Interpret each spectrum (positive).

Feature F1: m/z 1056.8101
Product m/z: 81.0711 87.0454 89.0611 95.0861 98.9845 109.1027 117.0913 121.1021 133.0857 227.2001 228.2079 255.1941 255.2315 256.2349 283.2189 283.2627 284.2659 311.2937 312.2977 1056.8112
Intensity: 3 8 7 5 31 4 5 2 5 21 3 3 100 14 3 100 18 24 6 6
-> By mass alone: 95.0861 C7H11+, 89.0611 C4H9O2+, 87.0454 C4H7O2+. Retention 5.9 min.

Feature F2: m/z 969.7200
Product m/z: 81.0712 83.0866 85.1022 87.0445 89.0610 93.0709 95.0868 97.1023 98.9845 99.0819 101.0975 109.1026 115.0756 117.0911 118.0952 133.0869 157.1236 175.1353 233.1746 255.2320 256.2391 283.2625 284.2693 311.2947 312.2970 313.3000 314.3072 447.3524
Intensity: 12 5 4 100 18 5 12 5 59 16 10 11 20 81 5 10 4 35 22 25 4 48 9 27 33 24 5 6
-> By mass alone: 109.1026 C8H13+, 101.0975 C6H13O+, 99.0819 C6H11O+, 97.1023 C7H13+, 95.0868 C7H11+, 89.0610 C4H9O2+, 87.0445 C4H7O2+, 83.0866 C6H11+, 81.0712 C6H9+. Often a marker: 89.0610 (polyethylene glycol unit); isomers are possible. Retention 6.0 min.

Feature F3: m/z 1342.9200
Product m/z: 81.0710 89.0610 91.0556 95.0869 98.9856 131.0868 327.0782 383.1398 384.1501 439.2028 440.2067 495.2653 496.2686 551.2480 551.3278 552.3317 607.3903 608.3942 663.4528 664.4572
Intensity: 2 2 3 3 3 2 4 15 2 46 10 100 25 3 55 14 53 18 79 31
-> Ion formula C84H130NO8P2+; adduct and structure open. Another ion of the same compound would help confirm this. Much of the strong signal is not assigned to this ion. Retention 5.8 min.

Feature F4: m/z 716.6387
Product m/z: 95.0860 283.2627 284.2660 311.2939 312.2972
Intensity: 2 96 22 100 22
label: - [C18H35O2+] - [C20H39O2+] -
-> Likely CCCCCCCCCCCCCCCCCC(=O)OCCOCCOCCOCCOC(=O)CCCCCCCCCCCCCCC or a close isomer (C42H82O7, [M+NH4]+). Likely class: Glycerolipids. Estimated probability 0.79. Retention 6.2 min.
Structure candidates for C42H82O7 [M+NH4]+, most likely first: CCCCCCCCCCCCCCCCCC(=O)OCCOCCOCCOCCOC(=O)CCCCCCCCCCCCCCC (0.79); not listed (0.21)

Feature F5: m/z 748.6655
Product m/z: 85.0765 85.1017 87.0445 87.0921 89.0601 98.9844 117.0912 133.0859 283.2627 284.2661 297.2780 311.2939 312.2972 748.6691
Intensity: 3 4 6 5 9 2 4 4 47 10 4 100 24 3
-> By mass alone: 89.0601 C4H9O2+, 87.0445 C4H7O2+. Retention 5.8 min.

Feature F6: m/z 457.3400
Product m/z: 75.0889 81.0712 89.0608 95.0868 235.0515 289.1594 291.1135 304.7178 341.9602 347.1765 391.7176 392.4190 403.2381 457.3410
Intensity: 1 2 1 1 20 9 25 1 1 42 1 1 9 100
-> Ion formula C24H51NaO4P+; adduct and structure open. Another ion of the same compound would help confirm this. Retention 6.0 min.

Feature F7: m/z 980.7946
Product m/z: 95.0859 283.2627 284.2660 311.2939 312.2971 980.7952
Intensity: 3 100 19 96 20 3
label: - [C18H35O2+] - [C20H39O2+] - [C54H110NO13+ (precursor)]
-> [M+NH4]+ of C54H106O13; a weak lead is CCCCCCCCCCCCCCCCCC(=O)OCCOCCOCCOCCOCCOCCOCCOCCOCCOCCOC(=O)CCCCCCCCCCCCCCC or something close to it. Likely class: Glycerolipids. Estimated probability 0.60. Retention 6.2 min.
Structure candidates for C54H106O13 [M+NH4]+, most likely first: CCCCCCCCCCCCCCCCCC(=O)OCCOCCOCCOCCOCCOCCOCCOCCOCCOCCOC(=O)CCCCCCCCCCCCCCC (0.60); not listed (0.40)

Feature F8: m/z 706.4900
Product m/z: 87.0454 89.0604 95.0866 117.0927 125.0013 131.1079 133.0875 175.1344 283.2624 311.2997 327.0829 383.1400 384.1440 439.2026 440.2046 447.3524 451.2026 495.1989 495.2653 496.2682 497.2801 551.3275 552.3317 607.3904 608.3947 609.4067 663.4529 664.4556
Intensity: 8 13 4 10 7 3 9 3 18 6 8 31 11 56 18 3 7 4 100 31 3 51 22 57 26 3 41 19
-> By mass alone: 89.0604 C4H9O2+, 87.0454 C4H7O2+. Retention 5.9 min.

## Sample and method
Acquired on: Q Exactive
Run details: run type: blank
Project: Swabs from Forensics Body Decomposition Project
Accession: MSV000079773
